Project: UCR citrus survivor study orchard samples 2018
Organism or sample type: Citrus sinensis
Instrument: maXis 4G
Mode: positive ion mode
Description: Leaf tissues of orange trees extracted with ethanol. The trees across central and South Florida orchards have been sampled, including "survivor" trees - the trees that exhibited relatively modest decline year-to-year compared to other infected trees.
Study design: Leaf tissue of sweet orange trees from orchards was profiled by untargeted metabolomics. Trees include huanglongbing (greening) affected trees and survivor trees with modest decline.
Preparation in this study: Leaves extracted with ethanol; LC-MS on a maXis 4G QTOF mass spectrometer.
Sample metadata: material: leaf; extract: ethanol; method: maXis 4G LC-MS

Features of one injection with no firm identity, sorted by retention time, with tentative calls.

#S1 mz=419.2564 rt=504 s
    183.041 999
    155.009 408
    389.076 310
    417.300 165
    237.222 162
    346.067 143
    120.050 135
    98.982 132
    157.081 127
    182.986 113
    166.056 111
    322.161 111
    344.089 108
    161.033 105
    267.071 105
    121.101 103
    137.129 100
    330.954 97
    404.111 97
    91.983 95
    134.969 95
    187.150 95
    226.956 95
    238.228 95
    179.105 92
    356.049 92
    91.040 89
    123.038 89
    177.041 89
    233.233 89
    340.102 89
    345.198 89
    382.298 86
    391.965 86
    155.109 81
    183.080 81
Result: Tentative composition C21H40O6P+.

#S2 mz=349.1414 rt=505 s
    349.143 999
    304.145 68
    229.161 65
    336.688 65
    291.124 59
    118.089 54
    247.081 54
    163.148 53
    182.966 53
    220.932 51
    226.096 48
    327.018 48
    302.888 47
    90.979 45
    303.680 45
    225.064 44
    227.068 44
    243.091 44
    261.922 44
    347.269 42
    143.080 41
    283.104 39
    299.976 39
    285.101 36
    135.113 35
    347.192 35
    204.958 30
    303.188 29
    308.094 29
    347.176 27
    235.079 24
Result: Tentative composition C20H22NaO4+. A better scan would help confirm this.

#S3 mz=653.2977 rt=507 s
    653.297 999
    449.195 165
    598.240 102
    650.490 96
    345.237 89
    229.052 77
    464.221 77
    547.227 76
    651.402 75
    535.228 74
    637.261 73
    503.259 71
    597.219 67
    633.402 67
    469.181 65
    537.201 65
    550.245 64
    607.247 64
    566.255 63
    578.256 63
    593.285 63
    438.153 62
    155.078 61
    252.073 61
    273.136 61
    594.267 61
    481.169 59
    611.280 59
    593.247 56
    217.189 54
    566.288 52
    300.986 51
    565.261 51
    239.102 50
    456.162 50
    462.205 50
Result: Tentative composition C37H41N4O7+. A better scan would help confirm this.
Possible structures for C37H40N4O7 [M+H]+ (probability): Haplophytine, COc1c(C23CCN(C)C4(CCC(=O)N4c4c(O)cccc42)C3=O)cc2c(c1OC)N(C)C1C=CC34CCCN5CCC21C53OC(=O)C4 (13%); C=Cc1c(C)c2cc3nc(c4c5nc(cc6[nH]c(cc1[nH]2)c(C)c6CC)C(C)=C5C(=O)OC4(OC)C(=O)OC)C(CCC(=O)OC)C3C (6%); something else (81%)
Assigned peaks: m/z 239.102 C11H15N2O4+; m/z 252.073 C11H12N2O5+•; m/z 273.136 C16H19NO3+•; m/z 456.162 C22H24N4O7+•; m/z 464.221 C31H30NO3+; m/z 481.169 C24H25N4O7+; m/z 503.259 C35H35O3+; m/z 535.228 C36H29N3O2+•; m/z 537.201 C32H29N2O6+; m/z 550.245 C34H34N2O5+•; m/z 566.255 C35H36NO6+ (C2H5N3O lost); m/z 578.256 C36H36NO6+ (CH5N3O lost); m/z 598.240 C33H34N4O7+•; m/z 653.297 C37H41N4O7+ (precursor)

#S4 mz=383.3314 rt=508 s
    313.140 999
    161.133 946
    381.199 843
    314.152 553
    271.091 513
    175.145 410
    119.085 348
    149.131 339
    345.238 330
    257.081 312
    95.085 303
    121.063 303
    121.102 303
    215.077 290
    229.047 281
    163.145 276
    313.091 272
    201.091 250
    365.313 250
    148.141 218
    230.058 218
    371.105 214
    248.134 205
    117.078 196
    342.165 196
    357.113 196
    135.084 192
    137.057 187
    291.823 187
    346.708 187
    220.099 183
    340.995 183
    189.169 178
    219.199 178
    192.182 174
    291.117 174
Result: By mass alone: 119.085 C9H11+, 95.085 C7H11+.

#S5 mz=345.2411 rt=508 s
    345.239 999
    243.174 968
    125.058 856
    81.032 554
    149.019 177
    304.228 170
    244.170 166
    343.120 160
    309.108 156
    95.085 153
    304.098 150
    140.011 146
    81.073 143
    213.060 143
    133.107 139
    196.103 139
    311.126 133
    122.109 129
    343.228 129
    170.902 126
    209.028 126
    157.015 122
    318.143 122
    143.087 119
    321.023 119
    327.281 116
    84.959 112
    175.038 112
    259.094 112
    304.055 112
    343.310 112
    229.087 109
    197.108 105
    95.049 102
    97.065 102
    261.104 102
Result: Tentative composition C20H34NaO3+. A better scan would help confirm this.

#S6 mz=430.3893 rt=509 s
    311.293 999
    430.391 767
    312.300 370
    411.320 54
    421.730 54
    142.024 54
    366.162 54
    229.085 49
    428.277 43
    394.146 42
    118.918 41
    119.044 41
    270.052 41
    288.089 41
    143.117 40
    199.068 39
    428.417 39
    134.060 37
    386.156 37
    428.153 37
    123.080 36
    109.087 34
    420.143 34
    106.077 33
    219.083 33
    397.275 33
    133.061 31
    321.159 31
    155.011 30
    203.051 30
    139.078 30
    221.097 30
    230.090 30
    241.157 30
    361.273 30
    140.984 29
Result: Tentative composition C25H52NO4+.
Assigned peaks: m/z 311.293 C20H39O2+; m/z 430.391 C25H52NO4+ (precursor)

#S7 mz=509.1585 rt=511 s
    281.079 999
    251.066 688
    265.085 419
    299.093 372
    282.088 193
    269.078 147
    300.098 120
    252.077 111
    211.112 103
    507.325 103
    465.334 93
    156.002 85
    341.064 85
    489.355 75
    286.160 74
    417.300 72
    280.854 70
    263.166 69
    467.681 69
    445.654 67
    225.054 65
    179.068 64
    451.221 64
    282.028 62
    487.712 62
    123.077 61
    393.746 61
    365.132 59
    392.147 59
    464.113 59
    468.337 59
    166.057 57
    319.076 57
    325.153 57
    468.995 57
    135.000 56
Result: Tentative composition C26H30KO8+. A better scan would help confirm this.
Assigned peaks: m/z 211.112 C15H15O+; m/z 225.054 C14H9O3+; m/z 265.085 C17H13O3+; m/z 269.078 C11H18KO5+; m/z 282.088 C17H14O4+•; m/z 299.093 C17H15O5+; m/z 365.132 C24H22KO+

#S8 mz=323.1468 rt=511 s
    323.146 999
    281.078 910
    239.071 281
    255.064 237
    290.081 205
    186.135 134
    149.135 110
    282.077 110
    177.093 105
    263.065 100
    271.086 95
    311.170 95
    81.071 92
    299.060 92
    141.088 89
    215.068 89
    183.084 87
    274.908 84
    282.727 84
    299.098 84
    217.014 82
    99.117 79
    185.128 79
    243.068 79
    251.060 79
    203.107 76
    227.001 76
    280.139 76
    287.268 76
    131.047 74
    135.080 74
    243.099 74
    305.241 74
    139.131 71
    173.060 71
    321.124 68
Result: By mass alone: 99.117 C7H15+, 81.071 C6H9+.

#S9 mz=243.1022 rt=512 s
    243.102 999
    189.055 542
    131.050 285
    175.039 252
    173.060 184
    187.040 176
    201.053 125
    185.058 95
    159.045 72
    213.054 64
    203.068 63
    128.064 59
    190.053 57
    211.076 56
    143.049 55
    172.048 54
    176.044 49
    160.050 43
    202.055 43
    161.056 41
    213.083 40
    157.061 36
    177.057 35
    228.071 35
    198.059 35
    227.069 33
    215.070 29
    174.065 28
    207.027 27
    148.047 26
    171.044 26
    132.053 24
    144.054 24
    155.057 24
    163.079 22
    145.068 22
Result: The ion is C15H15O3+. A better scan would help confirm this.
Possible structures (probability): Auraptenol, C=C(C)C(O)Cc1c(OC)ccc2ccc(=O)oc12 as [M+H-H2O]+ (19%); Micromarin F, COc1ccc2ccc(=O)oc2c1CC=C(C)CO as [M+H-H2O]+ (7%); 7-methoxy-8-[(1Z,3E)-penta-1,3-dienyl]chromen-2-one, CC=CC=Cc1c(OC)ccc2ccc(=O)oc12 as [M+H]+ (3%); something else (71%)
Assigned peaks: m/z 131.050 C9H7O+; m/z 143.049 C10H7O+; m/z 171.044 C11H7O2+ (C4H8O lost); m/z 173.060 C11H9O2+ (C4H6O lost); m/z 175.039 C10H7O3+ (C5H8 lost); m/z 187.040 C11H7O3+ (C4H8 lost); m/z 189.055 C11H9O3+ (C4H6 lost); m/z 213.054 C13H9O3+ (C2H6 lost); m/z 215.070 C13H11O3+ (C2H4 lost); m/z 227.069 C14H11O3+ (CH4 lost); m/z 243.102 C15H15O3+ (precursor)

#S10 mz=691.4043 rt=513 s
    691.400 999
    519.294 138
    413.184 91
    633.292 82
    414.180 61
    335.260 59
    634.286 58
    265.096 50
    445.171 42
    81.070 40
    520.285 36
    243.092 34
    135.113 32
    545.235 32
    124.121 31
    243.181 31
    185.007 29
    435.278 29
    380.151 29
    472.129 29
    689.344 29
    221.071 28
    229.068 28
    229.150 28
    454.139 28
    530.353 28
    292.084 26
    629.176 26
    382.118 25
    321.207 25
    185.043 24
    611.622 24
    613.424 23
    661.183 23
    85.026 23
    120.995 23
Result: Tentative composition C36H60NaO11+. A better scan would help confirm this.

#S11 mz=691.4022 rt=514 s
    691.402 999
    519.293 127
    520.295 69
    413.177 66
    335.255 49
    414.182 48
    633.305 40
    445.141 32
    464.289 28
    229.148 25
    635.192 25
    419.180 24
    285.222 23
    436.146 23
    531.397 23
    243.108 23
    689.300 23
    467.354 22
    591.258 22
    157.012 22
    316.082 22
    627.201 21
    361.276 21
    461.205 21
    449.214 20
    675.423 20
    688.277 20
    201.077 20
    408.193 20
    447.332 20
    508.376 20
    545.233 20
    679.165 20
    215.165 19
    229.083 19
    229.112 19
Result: Tentative composition C36H60NaO11+. A better scan would help confirm this.

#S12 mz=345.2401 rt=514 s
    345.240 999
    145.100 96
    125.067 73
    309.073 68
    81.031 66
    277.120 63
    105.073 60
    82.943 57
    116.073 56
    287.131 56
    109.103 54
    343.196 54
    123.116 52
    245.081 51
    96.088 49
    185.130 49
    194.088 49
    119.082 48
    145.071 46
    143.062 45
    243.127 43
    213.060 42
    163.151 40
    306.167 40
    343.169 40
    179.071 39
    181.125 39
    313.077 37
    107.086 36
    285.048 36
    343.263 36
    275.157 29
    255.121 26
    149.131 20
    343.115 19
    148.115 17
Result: Tentative composition C20H34NaO3+. A better scan would help confirm this.

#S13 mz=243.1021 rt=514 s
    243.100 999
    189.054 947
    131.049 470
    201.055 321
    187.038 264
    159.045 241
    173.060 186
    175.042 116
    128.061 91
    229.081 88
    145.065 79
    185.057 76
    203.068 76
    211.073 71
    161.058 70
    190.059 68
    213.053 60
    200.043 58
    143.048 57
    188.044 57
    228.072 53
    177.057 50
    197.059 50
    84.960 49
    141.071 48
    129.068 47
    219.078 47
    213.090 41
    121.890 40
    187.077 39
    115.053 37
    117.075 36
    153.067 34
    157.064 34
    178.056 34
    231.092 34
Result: Losses from the precursor: C3H6 to 201.055. Tentative formulas, best first: C15H15O3+ (40% of fragment height). Under C15H15O3+: fragment formulas: 213.090 C14H13O2+, 201.055 C12H9O3+, 197.059 C13H9O2+, 189.054 C11H9O3+, 173.060 C11H9O2+, 159.045 C10H7O2+, 145.065 C10H9O+, 141.071 C11H9+, 131.049 C9H7O+. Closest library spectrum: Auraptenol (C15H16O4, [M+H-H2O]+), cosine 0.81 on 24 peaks; too weak to name it.

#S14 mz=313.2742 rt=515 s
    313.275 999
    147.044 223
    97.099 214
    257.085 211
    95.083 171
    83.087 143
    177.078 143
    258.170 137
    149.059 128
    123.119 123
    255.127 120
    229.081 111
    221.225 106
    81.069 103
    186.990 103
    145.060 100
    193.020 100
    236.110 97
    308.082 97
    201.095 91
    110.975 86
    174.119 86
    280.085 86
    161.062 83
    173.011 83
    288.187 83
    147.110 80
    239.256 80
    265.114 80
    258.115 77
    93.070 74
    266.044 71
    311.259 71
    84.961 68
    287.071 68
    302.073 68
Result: Tentative composition C19H37O3+.

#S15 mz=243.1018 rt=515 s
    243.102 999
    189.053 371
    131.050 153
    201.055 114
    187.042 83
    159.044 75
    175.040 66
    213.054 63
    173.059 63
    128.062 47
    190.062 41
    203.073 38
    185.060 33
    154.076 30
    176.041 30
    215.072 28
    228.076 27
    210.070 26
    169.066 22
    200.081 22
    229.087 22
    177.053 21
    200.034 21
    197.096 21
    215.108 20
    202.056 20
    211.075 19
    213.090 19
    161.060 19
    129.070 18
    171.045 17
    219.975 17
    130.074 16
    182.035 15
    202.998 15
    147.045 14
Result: The ion is C15H15O3+. A better scan would help confirm this.
Assigned peaks: m/z 128.062 C10H8+•; m/z 129.070 C10H9+; m/z 131.050 C9H7O+; m/z 159.044 C10H7O2+ (C5H8O lost); m/z 161.060 C10H9O2+ (C5H6O lost); m/z 169.066 C12H9O+ (C3H6O2 lost); m/z 171.045 C11H7O2+ (C4H8O lost); m/z 173.059 C11H9O2+ (C4H6O lost); m/z 175.040 C10H7O3+ (C5H8 lost); m/z 185.060 C12H9O2+ (C3H6O lost); m/z 190.062 C11H10O3+•; m/z 197.096 C14H13O+ (CH2O2 lost); m/z 201.055 C12H9O3+ (C3H6 lost); m/z 211.075 C14H11O2+ (CH4O lost); m/z 213.054 C13H9O3+ (C2H6 lost); m/z 229.087 C14H13O3+ (CH2 lost); m/z 243.102 C15H15O3+ (precursor)

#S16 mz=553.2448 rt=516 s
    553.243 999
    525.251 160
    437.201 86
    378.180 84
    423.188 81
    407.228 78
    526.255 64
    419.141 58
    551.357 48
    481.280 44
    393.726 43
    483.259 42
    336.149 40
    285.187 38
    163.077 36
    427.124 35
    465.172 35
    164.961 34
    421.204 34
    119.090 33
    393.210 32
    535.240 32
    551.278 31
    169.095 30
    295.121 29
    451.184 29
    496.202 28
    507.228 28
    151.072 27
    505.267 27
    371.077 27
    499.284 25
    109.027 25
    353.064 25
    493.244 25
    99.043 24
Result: Losses from the precursor: CO to 525.251, C5H8O4 to 421.204.
